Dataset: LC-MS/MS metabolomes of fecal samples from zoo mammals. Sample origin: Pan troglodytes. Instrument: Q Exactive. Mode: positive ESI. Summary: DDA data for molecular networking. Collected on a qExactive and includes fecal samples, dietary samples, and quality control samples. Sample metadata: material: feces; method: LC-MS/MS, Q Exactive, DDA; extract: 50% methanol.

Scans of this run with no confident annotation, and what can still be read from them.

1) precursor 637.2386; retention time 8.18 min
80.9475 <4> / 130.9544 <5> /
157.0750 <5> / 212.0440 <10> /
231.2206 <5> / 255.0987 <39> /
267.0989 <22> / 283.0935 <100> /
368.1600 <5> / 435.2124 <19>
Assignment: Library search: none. Ranked ion formulas (unconfirmed): C36H38NaO9+ (score 0.52, explains 74%). The first would be C36H38O9 as [M+Na]+. If C36H38NaO9+: fragments: 435.2124 C25H32NaO5+, 283.0935 C15H16NaO4+, 267.0989 C15H16NaO3+, 255.0987 C14H16NaO3+.

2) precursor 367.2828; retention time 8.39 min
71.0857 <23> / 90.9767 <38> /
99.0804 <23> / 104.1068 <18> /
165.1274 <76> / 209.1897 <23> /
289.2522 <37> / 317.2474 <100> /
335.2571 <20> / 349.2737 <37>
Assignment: C22H39O4+; most likely C22H38O4 as [M+H]+. No structure assigned.
Assigned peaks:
- 71.0857: C5H11+
- 99.0804: C6H11O+
- 165.1274: C11H17O+
- 209.1897: C14H25O+
- 289.2522: C20H33O+ (C2H6O3 lost)
- 317.2474: C21H33O2+ (CH6O2 lost)
- 335.2571: C21H35O3+ (CH4O lost)
- 349.2737: C22H37O3+ (H2O lost)

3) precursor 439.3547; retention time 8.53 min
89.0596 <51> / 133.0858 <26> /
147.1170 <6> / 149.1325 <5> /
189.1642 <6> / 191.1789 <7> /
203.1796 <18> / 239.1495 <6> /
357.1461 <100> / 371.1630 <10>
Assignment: Composition C30H47O2+; not identified further. A better scan would help confirm this. Much of the strong signal is not assigned to this ion.

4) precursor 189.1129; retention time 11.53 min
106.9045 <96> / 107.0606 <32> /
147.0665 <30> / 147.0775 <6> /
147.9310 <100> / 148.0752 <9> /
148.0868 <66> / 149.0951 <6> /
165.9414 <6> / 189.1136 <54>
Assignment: Ion formula probably C10H13N4+. A better scan would help confirm this.
